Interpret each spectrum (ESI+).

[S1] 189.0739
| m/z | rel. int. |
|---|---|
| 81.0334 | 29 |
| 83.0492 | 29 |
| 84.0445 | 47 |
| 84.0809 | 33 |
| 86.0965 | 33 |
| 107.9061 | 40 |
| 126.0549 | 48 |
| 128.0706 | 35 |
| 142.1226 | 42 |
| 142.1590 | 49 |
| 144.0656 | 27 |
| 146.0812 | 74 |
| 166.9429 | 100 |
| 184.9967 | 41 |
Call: By mass alone: 144.0656 C6H10NO3+, 84.0809 C5H10N+, 84.0445 C4H6NO+, 83.0492 C5H7O+, 81.0334 C5H5O+. No confident formula. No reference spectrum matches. RT = 0.2 min

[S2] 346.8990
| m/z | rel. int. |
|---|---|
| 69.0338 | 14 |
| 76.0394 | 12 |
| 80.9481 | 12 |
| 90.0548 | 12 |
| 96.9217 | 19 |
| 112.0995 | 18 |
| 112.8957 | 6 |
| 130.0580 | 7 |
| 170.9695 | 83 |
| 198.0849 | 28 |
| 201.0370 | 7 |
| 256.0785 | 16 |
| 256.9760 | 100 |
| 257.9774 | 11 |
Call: By mass alone: 90.0548 C3H8NO2+, 76.0394 C2H6NO2+, 69.0338 C4H5O+. No confident formula. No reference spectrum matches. RT = 0.2 min

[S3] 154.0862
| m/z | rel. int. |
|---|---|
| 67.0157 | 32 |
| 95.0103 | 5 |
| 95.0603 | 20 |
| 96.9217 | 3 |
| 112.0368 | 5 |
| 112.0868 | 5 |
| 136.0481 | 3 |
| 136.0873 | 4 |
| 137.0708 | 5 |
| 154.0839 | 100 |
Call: By mass alone: 112.0868 C5H10N3+, 95.0603 C5H7N2+. No confident formula. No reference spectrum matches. RT = 0.3 min

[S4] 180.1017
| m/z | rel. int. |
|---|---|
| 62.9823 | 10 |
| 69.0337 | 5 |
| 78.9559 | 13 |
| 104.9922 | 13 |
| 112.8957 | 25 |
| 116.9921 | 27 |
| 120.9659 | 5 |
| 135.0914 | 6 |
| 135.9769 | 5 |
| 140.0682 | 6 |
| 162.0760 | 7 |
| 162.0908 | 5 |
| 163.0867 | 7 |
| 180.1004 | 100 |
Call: Tentative composition C10H14NO2+. RT = 0.3 min

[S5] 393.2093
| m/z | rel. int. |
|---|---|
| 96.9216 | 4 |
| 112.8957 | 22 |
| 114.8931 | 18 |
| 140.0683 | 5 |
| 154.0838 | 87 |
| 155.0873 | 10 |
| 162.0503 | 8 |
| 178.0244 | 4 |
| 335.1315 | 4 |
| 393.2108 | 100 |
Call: Composition C16H34NaO9+; not identified further. This ion alone may not settle the call. RT = 0.3 min

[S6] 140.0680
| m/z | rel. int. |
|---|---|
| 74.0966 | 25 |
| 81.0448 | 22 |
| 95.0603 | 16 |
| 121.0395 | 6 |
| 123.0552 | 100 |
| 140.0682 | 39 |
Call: By mass alone: 95.0603 C5H7N2+, 81.0448 C4H5N2+. No confident formula. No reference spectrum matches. RT = 0.3 min

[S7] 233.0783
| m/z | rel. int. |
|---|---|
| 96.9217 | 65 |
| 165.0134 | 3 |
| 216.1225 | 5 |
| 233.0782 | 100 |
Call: Tentative composition C11H14NaO4+. This ion alone may not settle the call. RT = 0.3 min

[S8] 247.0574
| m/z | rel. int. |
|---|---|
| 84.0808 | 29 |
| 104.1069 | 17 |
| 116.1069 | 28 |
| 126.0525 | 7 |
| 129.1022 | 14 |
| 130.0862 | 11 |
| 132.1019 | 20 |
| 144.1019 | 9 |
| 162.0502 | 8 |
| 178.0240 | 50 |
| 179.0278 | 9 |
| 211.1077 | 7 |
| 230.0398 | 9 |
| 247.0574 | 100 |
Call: By mass alone: 130.0862 C6H12NO2+, 84.0808 C5H10N+. No confident formula. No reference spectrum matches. RT = 0.3 min

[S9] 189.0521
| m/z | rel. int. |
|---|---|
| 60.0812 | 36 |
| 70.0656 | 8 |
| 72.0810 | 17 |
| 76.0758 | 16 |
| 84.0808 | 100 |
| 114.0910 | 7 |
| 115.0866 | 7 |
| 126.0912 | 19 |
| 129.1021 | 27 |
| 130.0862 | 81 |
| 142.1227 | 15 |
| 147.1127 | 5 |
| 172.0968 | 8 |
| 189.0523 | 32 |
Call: By mass alone: 84.0808 C5H10N+, 72.0810 C4H10N+, 70.0656 C4H8N+, 60.0812 C3H10N+. No confident formula. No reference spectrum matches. RT = 0.3 min

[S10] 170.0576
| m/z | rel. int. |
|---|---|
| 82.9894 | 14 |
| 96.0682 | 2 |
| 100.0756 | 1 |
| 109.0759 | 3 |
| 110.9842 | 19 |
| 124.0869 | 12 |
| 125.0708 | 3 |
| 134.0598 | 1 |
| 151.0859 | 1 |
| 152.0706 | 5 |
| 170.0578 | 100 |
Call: C6H13KNO2+; most likely C6H13NO2 as [M+K]+. No structure assigned. This ion alone may not settle the call. RT = 0.3 min.
Peaks: 170.0578 = C6H13KNO2+ (precursor) | 110.9842 = C3H4KO2+ (C3H9N lost) | 100.0756 = C5H10NO+ (CH3KO lost) | 82.9894 = C2H4KO+ (C4H9NO lost)

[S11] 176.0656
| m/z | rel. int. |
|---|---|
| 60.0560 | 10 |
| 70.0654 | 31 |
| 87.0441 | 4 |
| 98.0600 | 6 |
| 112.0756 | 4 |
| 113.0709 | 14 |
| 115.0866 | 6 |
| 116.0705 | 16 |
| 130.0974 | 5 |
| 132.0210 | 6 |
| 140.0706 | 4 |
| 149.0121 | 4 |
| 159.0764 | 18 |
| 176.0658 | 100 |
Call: By mass alone: 113.0709 C5H9N2O+, 98.0600 C5H8NO+. No confident formula. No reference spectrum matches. RT = 0.3 min

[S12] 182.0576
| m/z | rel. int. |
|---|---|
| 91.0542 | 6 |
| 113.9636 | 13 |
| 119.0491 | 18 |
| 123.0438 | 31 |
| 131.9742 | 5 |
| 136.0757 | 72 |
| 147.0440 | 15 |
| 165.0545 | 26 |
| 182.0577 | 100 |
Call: Tentative composition C7H13KNO2+. This ion alone may not settle the call. RT = 0.3 min

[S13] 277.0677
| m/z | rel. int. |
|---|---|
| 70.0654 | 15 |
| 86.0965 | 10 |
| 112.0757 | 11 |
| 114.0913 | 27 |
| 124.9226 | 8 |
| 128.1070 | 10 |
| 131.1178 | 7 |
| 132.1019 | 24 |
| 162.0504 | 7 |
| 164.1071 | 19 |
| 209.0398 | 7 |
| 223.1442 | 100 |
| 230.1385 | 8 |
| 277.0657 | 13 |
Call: By mass alone: 132.1019 C6H14NO2+, 128.1070 C7H14NO+, 114.0913 C6H12NO+, 112.0757 C6H10NO+, 70.0654 C4H8N+. No confident formula. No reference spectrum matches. RT = 0.3 min

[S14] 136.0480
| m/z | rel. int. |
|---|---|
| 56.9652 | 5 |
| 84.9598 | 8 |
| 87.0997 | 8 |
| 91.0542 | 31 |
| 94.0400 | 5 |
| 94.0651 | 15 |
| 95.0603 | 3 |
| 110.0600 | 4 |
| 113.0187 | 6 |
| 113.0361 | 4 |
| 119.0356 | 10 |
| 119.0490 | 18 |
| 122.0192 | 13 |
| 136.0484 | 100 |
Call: Composition C4H7N3NaO+; not identified further. This ion alone may not settle the call. RT = 0.3 min

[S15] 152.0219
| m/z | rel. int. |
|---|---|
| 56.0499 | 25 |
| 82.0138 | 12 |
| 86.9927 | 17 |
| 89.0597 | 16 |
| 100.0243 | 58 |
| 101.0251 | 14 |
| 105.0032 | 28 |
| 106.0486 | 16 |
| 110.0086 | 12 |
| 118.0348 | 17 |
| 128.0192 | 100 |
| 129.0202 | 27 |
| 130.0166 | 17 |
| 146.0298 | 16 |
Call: Neutral losses: H2S to 118.0348. By mass alone: 89.0597 C4H9O2+. No confident formula. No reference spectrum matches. RT = 0.3 min

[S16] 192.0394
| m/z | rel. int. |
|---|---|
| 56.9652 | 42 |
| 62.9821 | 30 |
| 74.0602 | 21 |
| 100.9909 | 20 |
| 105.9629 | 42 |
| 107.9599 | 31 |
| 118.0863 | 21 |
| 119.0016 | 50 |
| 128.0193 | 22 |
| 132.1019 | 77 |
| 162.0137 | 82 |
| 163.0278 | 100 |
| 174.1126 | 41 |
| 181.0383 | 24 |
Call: No confident formula. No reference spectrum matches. RT = 0.3 min

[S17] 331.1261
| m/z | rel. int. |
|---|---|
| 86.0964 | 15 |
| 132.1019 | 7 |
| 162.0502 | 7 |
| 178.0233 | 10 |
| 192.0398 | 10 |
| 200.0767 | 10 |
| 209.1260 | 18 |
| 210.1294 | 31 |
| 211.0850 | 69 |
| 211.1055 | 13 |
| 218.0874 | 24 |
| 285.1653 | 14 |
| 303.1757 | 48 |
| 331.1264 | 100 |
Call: C15H20N2NaO5+; most likely C15H20N2O5 as [M+Na]+. No structure assigned. This scan alone may not settle the call. RT = 0.3 min.
Peaks: 331.1264 = C15H20N2NaO5+ (precursor) | 211.1055 = C8H16N2NaO3+ | 211.0850 = C11H12N2NaO+ | 192.0398 = C8H9NaO4+• | 178.0233 = C7H7NaO4+• | 132.1019 = C6H14NO2+ | 86.0964 = C5H12N+

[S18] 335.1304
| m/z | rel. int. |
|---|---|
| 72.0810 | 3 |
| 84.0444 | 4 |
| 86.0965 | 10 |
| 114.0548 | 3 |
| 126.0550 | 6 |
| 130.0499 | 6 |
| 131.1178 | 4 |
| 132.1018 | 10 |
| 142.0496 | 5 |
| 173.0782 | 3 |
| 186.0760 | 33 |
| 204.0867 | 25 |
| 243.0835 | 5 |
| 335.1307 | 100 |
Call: By mass alone: 142.0496 C6H8NO3+, 132.1018 C6H14NO2+, 131.1178 C6H15N2O+, 130.0499 C5H8NO3+, 126.0550 C6H8NO2+, 114.0548 C5H8NO2+, 86.0965 C5H12N+, 84.0444 C4H6NO+, 72.0810 C4H10N+. No confident formula. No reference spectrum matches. RT = 0.3 min

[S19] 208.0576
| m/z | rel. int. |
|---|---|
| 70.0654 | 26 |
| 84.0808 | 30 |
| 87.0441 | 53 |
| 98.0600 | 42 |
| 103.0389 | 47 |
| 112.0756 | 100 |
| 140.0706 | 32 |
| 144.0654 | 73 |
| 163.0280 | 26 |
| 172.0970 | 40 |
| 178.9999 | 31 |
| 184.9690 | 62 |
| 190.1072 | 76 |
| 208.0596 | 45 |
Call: Tentative composition C8H11NNaO4+. This ion alone may not settle the call. RT = 0.3 min.
Peaks: 208.0596 = C8H11NNaO4+ (precursor) | 144.0654 = C6H10NO3+ (C2HNaO lost) | 140.0706 = C7H10NO2+ (CHNaO2 lost) | 112.0756 = C6H10NO+ (C2HNaO3 lost) | 103.0389 = C4H7O3+ | 98.0600 = C5H8NO+ | 87.0441 = C4H7O2+ | 84.0808 = C5H10N+ | 70.0654 = C4H8N+

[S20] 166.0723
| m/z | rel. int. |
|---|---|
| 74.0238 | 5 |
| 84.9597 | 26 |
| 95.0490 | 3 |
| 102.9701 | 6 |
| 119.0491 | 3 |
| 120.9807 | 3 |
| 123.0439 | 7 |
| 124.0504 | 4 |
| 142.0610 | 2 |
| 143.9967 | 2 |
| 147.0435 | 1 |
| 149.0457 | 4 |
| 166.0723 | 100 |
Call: C6H8N5O+; most likely C6H7N5O as [M+H]+. No structure assigned. RT = 0.3 min

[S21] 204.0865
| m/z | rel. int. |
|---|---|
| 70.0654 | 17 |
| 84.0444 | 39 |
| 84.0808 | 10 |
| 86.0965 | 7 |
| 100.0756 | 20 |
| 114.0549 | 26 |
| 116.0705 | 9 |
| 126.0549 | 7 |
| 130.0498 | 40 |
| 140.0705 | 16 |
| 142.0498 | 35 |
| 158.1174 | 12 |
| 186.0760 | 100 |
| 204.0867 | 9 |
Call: C8H14NO5+; most likely C8H13NO5 as [M+H]+. No structure assigned. Likely class: Carboxylic acids and derivatives. RT = 0.4 min.
Peaks: 204.0867 = C8H14NO5+ (precursor) | 186.0760 = C8H12NO4+ (H2O lost) | 142.0498 = C6H8NO3+ (C2H6O2 lost) | 140.0705 = C7H10NO2+ (CH2O2 + H2O lost) | 130.0498 = C5H8NO3+ (C3H6O2 lost) | 126.0549 = C6H8NO2+ (C2H6O3 lost) | 116.0705 = C5H10NO2+ (C3H4O3 lost) | 114.0549 = C5H8NO2+ (C3H6O3 lost) | 100.0756 = C5H10NO+ | 86.0965 = C5H12N+ | 84.0808 = C5H10N+ | 84.0444 = C4H6NO+ | 70.0654 = C4H8N+

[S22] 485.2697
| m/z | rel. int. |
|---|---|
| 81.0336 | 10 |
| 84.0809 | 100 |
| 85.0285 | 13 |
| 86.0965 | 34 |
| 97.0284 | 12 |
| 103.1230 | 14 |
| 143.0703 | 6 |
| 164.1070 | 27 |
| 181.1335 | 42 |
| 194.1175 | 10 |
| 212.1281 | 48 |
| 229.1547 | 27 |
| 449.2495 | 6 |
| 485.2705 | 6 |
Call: Candidate ion formulas, none certain: C20H41N2O11+, score 0.64; C21H37N6O7+, score 0.17. If C20H41N2O11+: fragments: 449.2495 C20H37N2O9+, 229.1547 C11H21N2O3+, 212.1281 C11H18NO3+, 194.1175 C11H16NO2+, 181.1335 C10H17N2O+, 164.1070 C10H14NO+, 143.0703 C7H11O3+, 103.1230 C5H15N2+, 97.0284 C5H5O2+, 86.0965 C5H12N+, 85.0285 C4H5O2+, 84.0809 C5H10N+, 81.0336 C5H5O+. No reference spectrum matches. RT = 0.4 min

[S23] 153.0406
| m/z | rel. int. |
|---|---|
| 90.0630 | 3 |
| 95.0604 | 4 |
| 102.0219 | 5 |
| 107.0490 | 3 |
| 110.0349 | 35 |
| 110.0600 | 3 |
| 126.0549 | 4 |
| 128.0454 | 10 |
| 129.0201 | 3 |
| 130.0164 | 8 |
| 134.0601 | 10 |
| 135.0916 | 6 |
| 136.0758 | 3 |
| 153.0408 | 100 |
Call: C5H5N4O2+; most likely C5H4N4O2 as [M+H]+. No structure assigned. RT = 0.4 min

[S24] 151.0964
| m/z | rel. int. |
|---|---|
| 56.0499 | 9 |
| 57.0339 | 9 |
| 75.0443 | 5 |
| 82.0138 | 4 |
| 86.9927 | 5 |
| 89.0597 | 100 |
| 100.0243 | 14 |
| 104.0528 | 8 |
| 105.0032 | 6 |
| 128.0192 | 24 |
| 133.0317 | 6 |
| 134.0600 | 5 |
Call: [M+H]+ of C6H14O4, probably Triethylene glycol, OCCOCCOCCO. Likely class: Organooxygen compounds. RT = 0.4 min.
Peaks: 89.0597 = C4H9O2+ (*CCOCCO) | 75.0443 = C3H7O2+ (C3H8O2 lost) | 57.0339 = C3H5O+ (C3H10O3 lost)
Ranked candidates for C6H14O4 [M+H]+: Triethylene glycol, OCCOCCOCCO, p=0.77 | not listed, p=0.23

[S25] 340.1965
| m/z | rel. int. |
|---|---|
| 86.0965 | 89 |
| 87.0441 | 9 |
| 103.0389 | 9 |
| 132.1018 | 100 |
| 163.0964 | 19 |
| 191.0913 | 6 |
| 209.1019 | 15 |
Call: Tentative composition C14H30NO8+. RT = 0.4 min.
Peaks: 209.1019 = C8H17O6+ | 191.0913 = C8H15O5+ | 163.0964 = C7H15O4+ | 132.1018 = C6H14NO2+ | 103.0389 = C4H7O3+ | 87.0441 = C4H7O2+ | 86.0965 = C5H12N+

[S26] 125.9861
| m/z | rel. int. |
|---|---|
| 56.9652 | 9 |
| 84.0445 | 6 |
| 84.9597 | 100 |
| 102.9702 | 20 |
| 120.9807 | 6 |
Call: Reads as calcium adduct ion (CaC3H4NO2+). RT = 0.4 min

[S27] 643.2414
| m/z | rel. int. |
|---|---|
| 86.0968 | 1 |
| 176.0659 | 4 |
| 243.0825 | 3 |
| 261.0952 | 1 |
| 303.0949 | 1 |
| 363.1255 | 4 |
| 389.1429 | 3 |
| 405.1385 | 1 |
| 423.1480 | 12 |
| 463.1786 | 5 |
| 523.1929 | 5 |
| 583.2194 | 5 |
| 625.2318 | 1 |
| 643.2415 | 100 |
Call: C24H44NaO18+; most likely C24H44O18 as [M+Na]+. No structure assigned. This ion alone may not settle the call. RT = 0.4 min.
Peaks: 643.2415 = C24H44NaO18+ (precursor) | 625.2318 = C24H42NaO17+ (H2O lost) | 583.2194 = C22H40NaO16+ (C2H4O2 lost) | 463.1786 = C18H32NaO12+ | 389.1429 = C15H26NaO10+ | 363.1255 = C13H24NaO10+ | 261.0952 = C9H18NaO7+

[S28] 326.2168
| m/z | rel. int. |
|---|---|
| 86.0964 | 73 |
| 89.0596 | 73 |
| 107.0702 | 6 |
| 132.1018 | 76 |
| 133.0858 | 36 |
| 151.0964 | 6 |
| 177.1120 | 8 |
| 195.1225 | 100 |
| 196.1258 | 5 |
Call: Tentative composition C14H32NO7+. This ion alone may not settle the call. RT = 0.4 min.
Peaks: 195.1225 = C8H19O5+ | 177.1120 = C8H17O4+ | 151.0964 = C6H15O4+ | 132.1018 = C6H14NO2+ | 107.0702 = C4H11O3+ | 89.0596 = C4H9O2+ | 86.0964 = C5H12N+

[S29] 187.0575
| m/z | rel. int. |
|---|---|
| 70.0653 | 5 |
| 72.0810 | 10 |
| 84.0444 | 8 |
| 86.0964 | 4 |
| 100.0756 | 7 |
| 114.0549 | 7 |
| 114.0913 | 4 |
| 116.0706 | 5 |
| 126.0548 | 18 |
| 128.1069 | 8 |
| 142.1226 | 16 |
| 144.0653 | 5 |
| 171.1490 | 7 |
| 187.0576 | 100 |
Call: By mass alone: 114.0549 C5H8NO2+, 84.0444 C4H6NO+. No confident formula. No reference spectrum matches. RT = 0.4 min

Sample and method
Organism or sample type: Homo sapiens
Instrument: Q Exactive
Study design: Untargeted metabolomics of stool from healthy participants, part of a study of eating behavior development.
Clinical group: healthy
Method: C18 RP-UHPLC, Q Exactive, positive mode
Material: stool
Extract: ethanol-water (9:1)
Dataset: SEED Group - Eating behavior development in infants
